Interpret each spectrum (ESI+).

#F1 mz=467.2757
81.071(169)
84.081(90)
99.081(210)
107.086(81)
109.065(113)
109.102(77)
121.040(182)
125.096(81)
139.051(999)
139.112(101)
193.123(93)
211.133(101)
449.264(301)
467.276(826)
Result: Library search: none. Candidate ion formulas, none certain: C22H40N2NaO7+, score 0.10. Small ions: 139.051 C6H7N2O2+, 109.102 C8H13+, 107.086 C8H11+, 99.081 C6H11O+, 84.081 C5H10N+, 81.071 C6H9+. Elutes at 693 s.

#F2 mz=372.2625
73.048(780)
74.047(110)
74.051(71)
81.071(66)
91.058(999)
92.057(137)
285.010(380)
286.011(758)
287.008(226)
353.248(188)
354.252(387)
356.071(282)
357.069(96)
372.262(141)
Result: The ion is C24H35O3+. What was isolated is the M+1 isotope of that ion. Elutes at 715 s.

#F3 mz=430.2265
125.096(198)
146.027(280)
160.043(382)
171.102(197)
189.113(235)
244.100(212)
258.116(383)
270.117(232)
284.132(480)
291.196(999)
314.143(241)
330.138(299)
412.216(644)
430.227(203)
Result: C21H36NO6S+; most likely C21H35NO6S as [M+H]+. No structure assigned. Elutes at 721 s.
Peak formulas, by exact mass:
- 430.227: C21H36NO6S+ precursor
- 412.216: C21H34NO5S+ (loss of H2O)
- 330.138: C15H24NO5S+ (loss of C6H12O)
- 314.143: C15H24NO4S+ (loss of C6H12O2)
- 291.196: C18H27O3+ (loss of C3H9NO3S)
- 284.132: C14H22NO3S+ (loss of C7H14O3)
- 270.117: C13H20NO3S+ (loss of C8H16O3)
- 258.116: C12H20NO3S+ (loss of C9H16O3)
- 244.100: C11H18NO3S+ (loss of C10H18O3)
- 189.113: C9H17O4+
- 171.102: C9H15O3+
- 160.043: C6H10NO2S+
- 146.027: C5H8NO2S+
- 125.096: C8H13O+

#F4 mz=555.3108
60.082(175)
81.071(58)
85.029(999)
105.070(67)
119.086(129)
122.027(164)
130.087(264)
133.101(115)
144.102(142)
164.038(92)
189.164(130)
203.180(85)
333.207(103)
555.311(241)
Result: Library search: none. Candidate ion formulas, none certain: C28H47N2O7S+, score 0.25. Small ions: 133.101 C10H13+, 119.086 C9H11+, 105.070 C8H9+, 85.029 C4H5O2+, 81.071 C6H9+, 60.082 C3H10N+. Possible markers: 85.029 (the acylcarnitine marker). Elutes at 723 s.

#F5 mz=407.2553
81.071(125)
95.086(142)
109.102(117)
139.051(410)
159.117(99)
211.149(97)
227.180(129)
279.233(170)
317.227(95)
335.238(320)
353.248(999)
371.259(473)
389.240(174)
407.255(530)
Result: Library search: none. Formula: undetermined. Small ions: 159.117 C12H15+, 139.051 C6H7N2O2+, 109.102 C8H13+, 95.086 C7H11+, 81.071 C6H9+. Elutes at 744 s.

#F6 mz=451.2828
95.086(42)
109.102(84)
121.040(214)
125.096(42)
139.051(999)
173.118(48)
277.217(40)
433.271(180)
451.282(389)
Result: Tentative composition C24H39N2O6+. Elutes at 746 s.
Peak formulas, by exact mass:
- 451.282: C24H39N2O6+ precursor
- 433.271: C24H37N2O5+ (loss of H2O)
- 277.217: C18H29O2+ (loss of C6H10N2O4)
- 173.118: C9H17O3+
- 139.051: C6H7N2O2+
- 125.096: C8H13O+
- 121.040: C6H5N2O+
- 109.102: C8H13+
- 95.086: C7H11+

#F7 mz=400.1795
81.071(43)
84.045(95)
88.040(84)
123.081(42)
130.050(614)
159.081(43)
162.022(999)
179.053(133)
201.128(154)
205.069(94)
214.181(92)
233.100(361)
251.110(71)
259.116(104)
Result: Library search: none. Candidate ion formulas, none certain: C19H30NO6S+, score 0.47. Small ions: 130.050 C5H8NO3+, 88.040 C3H6NO2+, 84.045 C4H6NO+. Elutes at 747 s.

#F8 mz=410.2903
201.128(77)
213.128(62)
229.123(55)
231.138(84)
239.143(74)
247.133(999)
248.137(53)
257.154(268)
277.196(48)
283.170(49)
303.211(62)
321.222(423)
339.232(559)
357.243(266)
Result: C23H40NO5+; most likely C23H36O5 as [M+NH4]+. No structure assigned. Some main peaks are unassigned, so the spectrum may be mixed. Elutes at 761 s.

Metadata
Species: Mus musculus
Acquired on: Q-Exactive
Study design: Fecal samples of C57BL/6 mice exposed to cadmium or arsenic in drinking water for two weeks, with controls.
Run details: material: feces; time: 2 weeks exposure; method: nanoLC Q-Exactive positive DDA; strain: C57BL/6; medium: drinking water
Title: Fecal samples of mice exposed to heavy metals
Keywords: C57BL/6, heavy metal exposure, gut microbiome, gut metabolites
